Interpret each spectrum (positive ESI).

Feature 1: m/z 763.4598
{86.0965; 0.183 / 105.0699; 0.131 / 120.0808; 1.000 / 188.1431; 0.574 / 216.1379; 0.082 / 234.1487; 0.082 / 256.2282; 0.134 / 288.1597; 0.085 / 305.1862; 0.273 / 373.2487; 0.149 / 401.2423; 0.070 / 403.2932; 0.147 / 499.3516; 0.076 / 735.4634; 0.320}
C43H63N4O8+; most likely C43H62N4O8 as [M+H]+. No structure assigned. Likely class: Peptidomimetics. tR 458 s.
Fragment ions: m/z 499.3516 C30H47N2O4+; m/z 401.2423 C23H33N2O4+; m/z 373.2487 C22H33N2O3+; m/z 305.1862 C17H25N2O3+; m/z 288.1597 C17H22NO3+; m/z 234.1487 C14H20NO2+; m/z 216.1379 C14H18NO+; m/z 188.1431 C13H18N+; m/z 120.0808 C8H10N+; m/z 105.0699 C8H9+; m/z 86.0965 C5H12N+

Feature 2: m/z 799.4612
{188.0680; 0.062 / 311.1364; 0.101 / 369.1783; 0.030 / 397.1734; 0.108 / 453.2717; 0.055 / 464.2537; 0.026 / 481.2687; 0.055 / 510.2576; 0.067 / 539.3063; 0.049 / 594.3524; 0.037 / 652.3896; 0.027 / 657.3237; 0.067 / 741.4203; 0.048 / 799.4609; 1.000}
C44H64N4NaO8+; most likely C44H64N4O8 as [M+Na]+. No structure assigned. Likely class: Peptidomimetics. Another ion of the same compound would help confirm this. tR 460 s.
Fragment ions: m/z 799.4609 C44H64N4NaO8+ (precursor); m/z 657.3237 C35H46N4NaO7+; m/z 510.2576 C26H37N3NaO6+; m/z 464.2537 C27H34N3O4+; m/z 397.1734 C20H26N2NaO5+; m/z 369.1783 C19H26N2NaO4+; m/z 311.1364 C16H20N2NaO3+; m/z 188.0680 C9H11NNaO2+

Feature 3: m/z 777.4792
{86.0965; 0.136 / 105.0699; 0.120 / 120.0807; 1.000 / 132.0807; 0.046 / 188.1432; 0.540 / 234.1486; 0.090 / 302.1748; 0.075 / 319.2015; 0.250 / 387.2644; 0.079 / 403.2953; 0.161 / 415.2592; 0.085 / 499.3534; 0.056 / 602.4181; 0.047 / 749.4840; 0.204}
C44H65N4O8+; most likely C44H64N4O8 as [M+H]+. No structure assigned. Likely class: Peptidomimetics. tR 460 s.
Fragment ions: m/z 749.4840 C43H65N4O7+ (loss of CO); m/z 499.3534 C30H47N2O4+; m/z 415.2592 C24H35N2O4+; m/z 403.2953 C24H39N2O3+; m/z 387.2644 C23H35N2O3+; m/z 319.2015 C18H27N2O3+; m/z 302.1748 C18H24NO3+; m/z 234.1486 C14H20NO2+; m/z 188.1432 C13H18N+; m/z 132.0807 C9H10N+; m/z 120.0807 C8H10N+; m/z 105.0699 C8H9+; m/z 86.0965 C5H12N+

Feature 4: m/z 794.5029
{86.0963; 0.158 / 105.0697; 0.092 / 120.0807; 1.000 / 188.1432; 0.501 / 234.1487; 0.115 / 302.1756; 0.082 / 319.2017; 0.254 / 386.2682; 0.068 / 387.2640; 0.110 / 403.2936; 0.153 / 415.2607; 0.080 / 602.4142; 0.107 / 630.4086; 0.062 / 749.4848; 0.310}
C44H68N5O8+; most likely C44H64N4O8 as [M+NH4]+. No structure assigned. tR 462 s.
Fragment ions: m/z 749.4848 C43H65N4O7+ (loss of CH3NO); m/z 387.2640 C23H35N2O3+; m/z 386.2682 C24H36NO3+; m/z 319.2017 C18H27N2O3+; m/z 302.1756 C18H24NO3+; m/z 234.1487 C14H20NO2+; m/z 188.1432 C13H18N+; m/z 120.0807 C8H10N+; m/z 105.0697 C8H9+; m/z 86.0963 C5H12N+

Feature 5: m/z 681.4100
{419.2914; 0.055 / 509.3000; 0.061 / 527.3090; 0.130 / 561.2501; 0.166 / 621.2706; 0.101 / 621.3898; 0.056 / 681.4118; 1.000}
The ion is C42H58NaO6+. A better scan would help confirm this. tR 464 s.

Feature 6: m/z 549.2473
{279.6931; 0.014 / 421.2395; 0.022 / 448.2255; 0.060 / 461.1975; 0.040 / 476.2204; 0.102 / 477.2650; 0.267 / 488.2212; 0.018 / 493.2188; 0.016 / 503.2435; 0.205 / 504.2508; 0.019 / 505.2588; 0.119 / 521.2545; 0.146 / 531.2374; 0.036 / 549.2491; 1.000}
Ion formula probably C33H33N4O4+. tR 467 s.
Fragment ions: m/z 549.2491 C33H33N4O4+ (precursor); m/z 531.2374 C33H31N4O3+ (loss of H2O); m/z 521.2545 C32H33N4O3+ (loss of CO); m/z 505.2588 C32H33N4O2+ (loss of CO2); m/z 503.2435 C32H31N4O2+ (loss of CH2O2); m/z 477.2650 C31H33N4O+ (loss of C2O3); m/z 461.1975 C29H25N4O2+ (loss of C4H8O2); m/z 421.2395 C28H29N4+
Possible structures for C33H32N4O4 [M+H]+ (probability): C=Cc1c(C)c2cc3nc4c5c6[nH]c(cc7nc(cc1[nH]2)C(C)=C7CC)c(C)c6C(=O)OC5(O)C(=O)CCC4C3C, p=9%; C=CC1=C(C)c2cc3[nH]c(c4c5[nH]c(cc6nc(cc1n2)C(C)=C6CC)c(C)c5C(=O)OC4=O)C(CCC=O)C3C (in silico), p=5%; other, p=86%

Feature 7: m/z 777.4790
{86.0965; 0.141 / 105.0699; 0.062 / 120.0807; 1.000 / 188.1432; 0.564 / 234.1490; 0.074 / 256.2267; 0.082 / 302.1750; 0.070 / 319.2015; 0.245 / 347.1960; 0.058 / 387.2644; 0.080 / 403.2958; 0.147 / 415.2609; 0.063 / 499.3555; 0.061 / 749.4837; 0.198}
C44H65N4O8+; most likely C44H64N4O8 as [M+H]+. No structure assigned. Likely class: Peptidomimetics. tR 471 s.
Fragment ions: m/z 749.4837 C43H65N4O7+ (loss of CO); m/z 403.2958 C24H39N2O3+; m/z 387.2644 C23H35N2O3+; m/z 347.1960 C19H27N2O4+; m/z 319.2015 C18H27N2O3+; m/z 302.1750 C18H24NO3+; m/z 256.2267 C15H30NO2+; m/z 234.1490 C14H20NO2+; m/z 188.1432 C13H18N+; m/z 120.0807 C8H10N+; m/z 105.0699 C8H9+; m/z 86.0965 C5H12N+

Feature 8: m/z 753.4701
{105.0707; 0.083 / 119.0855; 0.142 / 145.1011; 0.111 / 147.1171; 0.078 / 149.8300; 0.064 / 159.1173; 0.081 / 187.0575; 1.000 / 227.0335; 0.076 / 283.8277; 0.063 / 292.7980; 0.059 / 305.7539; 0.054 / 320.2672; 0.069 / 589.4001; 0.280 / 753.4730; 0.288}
Ion formula probably C46H66NaO7+. A better scan would help confirm this. tR 474 s.
Fragment ions: m/z 753.4730 C46H66NaO7+ (precursor); m/z 589.4001 C40H54NaO2+; m/z 227.0335 C13H7O4+; m/z 187.0575 C6H12NaO5+; m/z 159.1173 C12H15+; m/z 147.1171 C11H15+; m/z 145.1011 C11H13+; m/z 119.0855 C9H11+; m/z 105.0707 C8H9+
Possible structures for C46H66O7 [M+Na]+ (probability): Myxoxanthophyll, CC(C=CC=C(C)C=CC=C(C)C=CC(OC1OC(C)C(O)C(O)C1O)C(C)(C)O)=CC=CC=C(C)C=CC=C(C)C=CC1=C(C)CC(O)CC1(C)C, p=10%; other, p=90%

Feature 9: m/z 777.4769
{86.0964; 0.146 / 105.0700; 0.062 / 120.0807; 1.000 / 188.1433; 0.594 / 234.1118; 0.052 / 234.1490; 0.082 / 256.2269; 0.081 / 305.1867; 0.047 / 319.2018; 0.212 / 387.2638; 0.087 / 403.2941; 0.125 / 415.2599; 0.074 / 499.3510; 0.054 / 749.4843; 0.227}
C44H65N4O8+; most likely C44H64N4O8 as [M+H]+. No structure assigned. Likely class: Peptidomimetics. tR 475 s.
Fragment ions: m/z 749.4843 C43H65N4O7+ (loss of CO); m/z 415.2599 C24H35N2O4+; m/z 403.2941 C24H39N2O3+; m/z 387.2638 C23H35N2O3+; m/z 319.2018 C18H27N2O3+; m/z 305.1867 C17H25N2O3+; m/z 256.2269 C15H30NO2+; m/z 234.1490 C14H20NO2+; m/z 234.1118 C13H16NO3+; m/z 188.1433 C13H18N+; m/z 120.0807 C8H10N+; m/z 105.0700 C8H9+; m/z 86.0964 C5H12N+

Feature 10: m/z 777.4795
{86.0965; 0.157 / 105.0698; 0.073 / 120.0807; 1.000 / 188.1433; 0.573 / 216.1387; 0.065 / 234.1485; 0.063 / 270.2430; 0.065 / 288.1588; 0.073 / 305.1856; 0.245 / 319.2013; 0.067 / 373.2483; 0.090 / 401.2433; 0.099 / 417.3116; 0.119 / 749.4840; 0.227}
C44H65N4O8+; most likely C44H64N4O8 as [M+H]+. No structure assigned. Likely class: Peptidomimetics. A better scan would help confirm this. tR 478 s.
Fragment ions: m/z 749.4840 C43H65N4O7+ (loss of CO); m/z 417.3116 C25H41N2O3+; m/z 401.2433 C23H33N2O4+; m/z 373.2483 C22H33N2O3+; m/z 319.2013 C18H27N2O3+; m/z 305.1856 C17H25N2O3+; m/z 288.1588 C17H22NO3+; m/z 270.2430 C16H32NO2+; m/z 234.1485 C14H20NO2+; m/z 216.1387 C14H18NO+; m/z 188.1433 C13H18N+; m/z 120.0807 C8H10N+; m/z 105.0698 C8H9+; m/z 86.0965 C5H12N+

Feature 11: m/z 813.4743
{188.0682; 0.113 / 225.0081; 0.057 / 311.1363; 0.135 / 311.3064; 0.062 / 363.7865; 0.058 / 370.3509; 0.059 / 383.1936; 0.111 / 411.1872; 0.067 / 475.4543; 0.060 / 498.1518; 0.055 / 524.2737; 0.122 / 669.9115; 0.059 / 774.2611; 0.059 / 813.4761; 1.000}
Ion formula probably C45H66N4NaO8+. Another ion of the same compound would help confirm this. tR 482 s.
Fragment ions: m/z 813.4761 C45H66N4NaO8+ (precursor); m/z 498.1518 C27H25NNaO7+; m/z 411.1872 C18H27N4O7+; m/z 311.3064 C19H39N2O+; m/z 311.1363 C16H20N2NaO3+; m/z 188.0682 C9H11NNaO2+

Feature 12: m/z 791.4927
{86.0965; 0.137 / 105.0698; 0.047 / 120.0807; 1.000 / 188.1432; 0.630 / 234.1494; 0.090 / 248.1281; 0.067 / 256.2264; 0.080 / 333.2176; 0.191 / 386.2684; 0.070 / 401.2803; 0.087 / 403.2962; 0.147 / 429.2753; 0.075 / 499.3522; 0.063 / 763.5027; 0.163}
C45H67N4O8+; most likely C45H66N4O8 as [M+H]+. No structure assigned. tR 482 s.
Fragment ions: m/z 763.5027 C44H67N4O7+ (loss of CO); m/z 499.3522 C30H47N2O4+; m/z 429.2753 C25H37N2O4+; m/z 403.2962 C24H39N2O3+; m/z 401.2803 C24H37N2O3+; m/z 386.2684 C24H36NO3+; m/z 333.2176 C19H29N2O3+; m/z 256.2264 C15H30NO2+; m/z 248.1281 C14H18NO3+; m/z 234.1494 C14H20NO2+; m/z 188.1432 C13H18N+; m/z 120.0807 C8H10N+; m/z 105.0698 C8H9+; m/z 86.0965 C5H12N+

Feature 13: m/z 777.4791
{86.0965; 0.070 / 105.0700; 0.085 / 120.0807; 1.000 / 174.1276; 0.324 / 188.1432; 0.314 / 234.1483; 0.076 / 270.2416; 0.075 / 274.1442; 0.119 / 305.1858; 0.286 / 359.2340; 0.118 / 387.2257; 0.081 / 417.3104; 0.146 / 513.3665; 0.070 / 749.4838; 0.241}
Ion formula probably C44H65N4O8+. tR 483 s.
Fragment ions: m/z 749.4838 C43H65N4O7+ (loss of CO); m/z 417.3104 C25H41N2O3+; m/z 359.2340 C21H31N2O3+; m/z 305.1858 C17H25N2O3+; m/z 274.1442 C16H20NO3+; m/z 234.1483 C14H20NO2+; m/z 188.1432 C13H18N+; m/z 174.1276 C12H16N+; m/z 120.0807 C8H10N+; m/z 105.0700 C8H9+; m/z 86.0965 C5H12N+

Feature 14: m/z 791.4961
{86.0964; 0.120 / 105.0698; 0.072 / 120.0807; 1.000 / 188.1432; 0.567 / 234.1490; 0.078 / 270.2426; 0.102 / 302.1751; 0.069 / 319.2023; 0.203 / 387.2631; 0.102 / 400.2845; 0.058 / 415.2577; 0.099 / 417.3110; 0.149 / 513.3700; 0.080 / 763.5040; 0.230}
Ion formula probably C45H67N4O8+. tR 490 s.
Fragment ions: m/z 513.3700 C31H49N2O4+; m/z 417.3110 C25H41N2O3+; m/z 415.2577 C24H35N2O4+; m/z 400.2845 C25H38NO3+; m/z 387.2631 C23H35N2O3+; m/z 319.2023 C18H27N2O3+; m/z 302.1751 C18H24NO3+; m/z 270.2426 C16H32NO2+; m/z 234.1490 C14H20NO2+; m/z 188.1432 C13H18N+; m/z 120.0807 C8H10N+; m/z 105.0698 C8H9+; m/z 86.0964 C5H12N+

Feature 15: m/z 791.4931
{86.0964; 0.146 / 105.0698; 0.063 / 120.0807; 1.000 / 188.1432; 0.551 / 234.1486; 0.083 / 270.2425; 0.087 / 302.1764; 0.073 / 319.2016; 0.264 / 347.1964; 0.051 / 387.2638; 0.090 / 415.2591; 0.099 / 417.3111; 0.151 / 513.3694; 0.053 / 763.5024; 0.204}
Ion formula probably C45H67N4O8+. tR 491 s.
Fragment ions: m/z 763.5024 C44H67N4O7+ (loss of CO); m/z 513.3694 C31H49N2O4+; m/z 417.3111 C25H41N2O3+; m/z 415.2591 C24H35N2O4+; m/z 387.2638 C23H35N2O3+; m/z 347.1964 C19H27N2O4+; m/z 319.2016 C18H27N2O3+; m/z 270.2425 C16H32NO2+; m/z 234.1486 C14H20NO2+; m/z 188.1432 C13H18N+; m/z 120.0807 C8H10N+; m/z 105.0698 C8H9+; m/z 86.0964 C5H12N+

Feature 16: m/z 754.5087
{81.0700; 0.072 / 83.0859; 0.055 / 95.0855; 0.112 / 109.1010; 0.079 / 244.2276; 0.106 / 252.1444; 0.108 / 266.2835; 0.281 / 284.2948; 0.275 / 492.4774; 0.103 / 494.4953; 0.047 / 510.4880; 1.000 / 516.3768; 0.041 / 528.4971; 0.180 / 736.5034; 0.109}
Candidate ion formulas, none certain: C41H72NO11+, score 0.66. Top candidate: [M+H]+ of C41H71NO11. If C41H72NO11+: fragment formulas: 528.4971 C32H66NO4+, 510.4880 C32H64NO3+, 492.4774 C32H62NO2+, 284.2948 C18H38NO+, 266.2835 C18H36N+, 252.1444 C10H22NO6+, 244.2276 C14H30NO2+, 109.1010 C8H13+, 95.0855 C7H11+, 83.0859 C6H11+, 81.0700 C6H9+. tR 498 s.

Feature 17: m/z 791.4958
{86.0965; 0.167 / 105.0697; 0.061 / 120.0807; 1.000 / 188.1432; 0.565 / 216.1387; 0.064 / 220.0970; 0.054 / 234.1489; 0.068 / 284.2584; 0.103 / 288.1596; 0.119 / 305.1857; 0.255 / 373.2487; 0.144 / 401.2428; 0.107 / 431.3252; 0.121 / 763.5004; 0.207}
Ion formula probably C45H67N4O8+. tR 501 s.
Fragment ions: m/z 763.5004 C44H67N4O7+ (loss of CO); m/z 431.3252 C26H43N2O3+; m/z 401.2428 C23H33N2O4+; m/z 373.2487 C22H33N2O3+; m/z 305.1857 C17H25N2O3+; m/z 288.1596 C17H22NO3+; m/z 284.2584 C17H34NO2+; m/z 234.1489 C14H20NO2+; m/z 220.0970 C12H14NO3+; m/z 216.1387 C14H18NO+; m/z 188.1432 C13H18N+; m/z 120.0807 C8H10N+; m/z 105.0697 C8H9+; m/z 86.0965 C5H12N+

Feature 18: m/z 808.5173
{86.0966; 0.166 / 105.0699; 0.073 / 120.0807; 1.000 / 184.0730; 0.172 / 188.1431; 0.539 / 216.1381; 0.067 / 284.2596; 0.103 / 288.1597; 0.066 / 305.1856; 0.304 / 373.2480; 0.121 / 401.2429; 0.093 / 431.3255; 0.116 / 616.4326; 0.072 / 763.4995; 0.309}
Ion formula probably C45H70N5O8+. tR 502 s.
Fragment ions: m/z 763.4995 C44H67N4O7+ (loss of CH3NO); m/z 616.4326 C35H58N3O6+; m/z 401.2429 C23H33N2O4+; m/z 373.2480 C22H33N2O3+; m/z 305.1856 C17H25N2O3+; m/z 288.1597 C17H22NO3+; m/z 216.1381 C14H18NO+; m/z 188.1431 C13H18N+; m/z 184.0730 C9H12O4+•; m/z 120.0807 C8H10N+; m/z 105.0699 C8H9+; m/z 86.0966 C5H12N+

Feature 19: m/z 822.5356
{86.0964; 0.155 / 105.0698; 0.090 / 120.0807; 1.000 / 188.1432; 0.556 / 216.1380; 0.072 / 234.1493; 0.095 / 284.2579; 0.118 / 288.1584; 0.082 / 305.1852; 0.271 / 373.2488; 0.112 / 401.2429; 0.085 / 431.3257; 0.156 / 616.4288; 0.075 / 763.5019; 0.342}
Small ions: 120.0807 C8H10N+, 105.0698 C8H9+, 86.0964 C5H12N+. Commonly read as 120.0807 (phenylalanine immonium), 86.0964 (leucine or isoleucine immonium), though other structures fit. tR 503 s.

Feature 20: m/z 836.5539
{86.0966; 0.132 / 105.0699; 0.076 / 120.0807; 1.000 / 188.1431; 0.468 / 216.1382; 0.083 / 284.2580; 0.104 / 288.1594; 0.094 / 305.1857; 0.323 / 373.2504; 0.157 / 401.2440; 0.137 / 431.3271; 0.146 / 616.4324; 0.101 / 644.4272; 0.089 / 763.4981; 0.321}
Small ions: 120.0807 C8H10N+, 105.0699 C8H9+, 86.0966 C5H12N+. Commonly read as 120.0807 (phenylalanine immonium), though other structures fit. tR 505 s.

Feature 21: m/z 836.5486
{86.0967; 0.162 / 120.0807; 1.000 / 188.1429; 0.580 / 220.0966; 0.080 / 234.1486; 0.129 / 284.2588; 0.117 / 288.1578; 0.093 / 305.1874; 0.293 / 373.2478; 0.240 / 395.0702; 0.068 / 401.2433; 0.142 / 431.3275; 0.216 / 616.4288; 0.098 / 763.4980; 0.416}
Small ions: 120.0807 C8H10N+, 86.0967 C5H12N+. Commonly read as 120.0807 (phenylalanine immonium), though other structures fit. tR 506 s.

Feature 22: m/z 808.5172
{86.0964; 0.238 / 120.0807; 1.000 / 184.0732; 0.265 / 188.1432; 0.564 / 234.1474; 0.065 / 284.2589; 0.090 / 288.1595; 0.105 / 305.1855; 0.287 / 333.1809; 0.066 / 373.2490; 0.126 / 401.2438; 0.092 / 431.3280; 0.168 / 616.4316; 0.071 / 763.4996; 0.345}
Ion formula probably C45H70N5O8+. tR 507 s.
Fragment ions: m/z 763.4996 C44H67N4O7+ (loss of CH3NO); m/z 616.4316 C35H58N3O6+; m/z 431.3280 C26H43N2O3+; m/z 401.2438 C23H33N2O4+; m/z 373.2490 C22H33N2O3+; m/z 333.1809 C18H25N2O4+; m/z 305.1855 C17H25N2O3+; m/z 288.1595 C17H22NO3+; m/z 284.2589 C17H34NO2+; m/z 188.1432 C13H18N+; m/z 184.0732 C9H12O4+•; m/z 120.0807 C8H10N+; m/z 86.0964 C5H12N+

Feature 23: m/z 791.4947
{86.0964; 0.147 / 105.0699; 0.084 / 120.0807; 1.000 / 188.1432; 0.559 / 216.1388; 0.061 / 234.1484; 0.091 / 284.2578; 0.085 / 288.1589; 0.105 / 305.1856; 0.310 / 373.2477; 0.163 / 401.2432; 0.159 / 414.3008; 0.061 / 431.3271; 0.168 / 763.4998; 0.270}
Ion formula probably C45H67N4O8+. tR 507 s.
Fragment ions: m/z 763.4998 C44H67N4O7+ (loss of CO); m/z 431.3271 C26H43N2O3+; m/z 414.3008 C26H40NO3+; m/z 401.2432 C23H33N2O4+; m/z 373.2477 C22H33N2O3+; m/z 305.1856 C17H25N2O3+; m/z 288.1589 C17H22NO3+; m/z 284.2578 C17H34NO2+; m/z 234.1484 C14H20NO2+; m/z 216.1388 C14H18NO+; m/z 188.1432 C13H18N+; m/z 120.0807 C8H10N+; m/z 105.0699 C8H9+; m/z 86.0964 C5H12N+

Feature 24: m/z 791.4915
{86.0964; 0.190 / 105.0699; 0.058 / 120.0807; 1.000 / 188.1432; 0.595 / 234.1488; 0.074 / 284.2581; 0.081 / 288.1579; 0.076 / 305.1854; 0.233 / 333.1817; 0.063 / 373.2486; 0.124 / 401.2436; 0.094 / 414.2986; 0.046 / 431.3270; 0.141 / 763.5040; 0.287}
Ion formula probably C45H67N4O8+. tR 508 s.
Fragment ions: m/z 431.3270 C26H43N2O3+; m/z 401.2436 C23H33N2O4+; m/z 373.2486 C22H33N2O3+; m/z 333.1817 C18H25N2O4+; m/z 305.1854 C17H25N2O3+; m/z 284.2581 C17H34NO2+; m/z 234.1488 C14H20NO2+; m/z 188.1432 C13H18N+; m/z 120.0807 C8H10N+; m/z 105.0699 C8H9+; m/z 86.0964 C5H12N+

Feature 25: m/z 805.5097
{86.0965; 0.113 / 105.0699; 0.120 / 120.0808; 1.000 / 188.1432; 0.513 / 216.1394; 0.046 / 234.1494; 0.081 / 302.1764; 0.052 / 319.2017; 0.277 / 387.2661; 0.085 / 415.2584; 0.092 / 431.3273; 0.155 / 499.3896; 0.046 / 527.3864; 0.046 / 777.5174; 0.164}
Ion formula probably C46H69N4O8+. tR 512 s.
Fragment ions: m/z 777.5174 C45H69N4O7+ (loss of CO); m/z 499.3896 C31H51N2O3+; m/z 431.3273 C26H43N2O3+; m/z 415.2584 C24H35N2O4+; m/z 319.2017 C18H27N2O3+; m/z 234.1494 C14H20NO2+; m/z 188.1432 C13H18N+; m/z 120.0808 C8H10N+; m/z 105.0699 C8H9+; m/z 86.0965 C5H12N+

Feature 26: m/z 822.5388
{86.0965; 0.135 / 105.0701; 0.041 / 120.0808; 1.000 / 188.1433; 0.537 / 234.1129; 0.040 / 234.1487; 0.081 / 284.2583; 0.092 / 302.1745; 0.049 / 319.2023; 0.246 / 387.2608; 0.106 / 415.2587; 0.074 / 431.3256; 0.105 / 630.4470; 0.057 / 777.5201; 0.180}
Small ions: 120.0808 C8H10N+, 86.0965 C5H12N+. Commonly read as 120.0808 (phenylalanine immonium), though other structures fit. tR 515 s.

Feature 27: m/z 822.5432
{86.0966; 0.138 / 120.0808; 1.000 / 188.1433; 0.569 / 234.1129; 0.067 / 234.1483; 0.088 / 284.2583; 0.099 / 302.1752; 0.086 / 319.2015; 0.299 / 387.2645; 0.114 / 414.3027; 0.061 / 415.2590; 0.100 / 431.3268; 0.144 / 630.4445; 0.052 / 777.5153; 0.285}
Small ions: 120.0808 C8H10N+, 86.0966 C5H12N+. Commonly read as 120.0808 (phenylalanine immonium), though other structures fit. tR 516 s.

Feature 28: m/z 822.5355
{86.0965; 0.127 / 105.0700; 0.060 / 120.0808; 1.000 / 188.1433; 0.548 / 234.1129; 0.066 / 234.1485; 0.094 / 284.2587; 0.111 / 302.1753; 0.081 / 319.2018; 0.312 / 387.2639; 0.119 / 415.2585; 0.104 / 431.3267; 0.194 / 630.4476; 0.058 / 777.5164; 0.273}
Losses from the precursor: CH3NO to 777.5164. Small ions: 120.0808 C8H10N+, 105.0700 C8H9+, 86.0965 C5H12N+. Commonly read as 120.0808 (phenylalanine immonium), though other structures fit. tR 518 s.

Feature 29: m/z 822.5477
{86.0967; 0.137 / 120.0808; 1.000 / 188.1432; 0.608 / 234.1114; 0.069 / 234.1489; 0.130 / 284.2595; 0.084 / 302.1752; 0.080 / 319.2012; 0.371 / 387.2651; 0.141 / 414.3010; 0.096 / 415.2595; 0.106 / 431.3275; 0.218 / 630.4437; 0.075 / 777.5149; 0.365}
Small ions: 120.0808 C8H10N+, 86.0967 C5H12N+. Commonly read as 120.0808 (phenylalanine immonium), though other structures fit. tR 521 s.

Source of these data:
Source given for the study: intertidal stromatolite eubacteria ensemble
Instrument: Q Exactive
Study design: Stromatolite substrate cores from an intertidal barrage pool were sampled in triplicate at flagged sites over two days, with a few samples from a second site. The study profiles metabolites by depth in the core and by pool region, paired with water DOM samples.
Preparation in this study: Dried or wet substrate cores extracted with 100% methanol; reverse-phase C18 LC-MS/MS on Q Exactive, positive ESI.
Sample metadata: extract: methanol (100%); setting: Middle of pool; core depth: middle; method: C18 reverse phase, positive ESI, Q Exactive; material: stromatolite substrate core; time: day 2
Study: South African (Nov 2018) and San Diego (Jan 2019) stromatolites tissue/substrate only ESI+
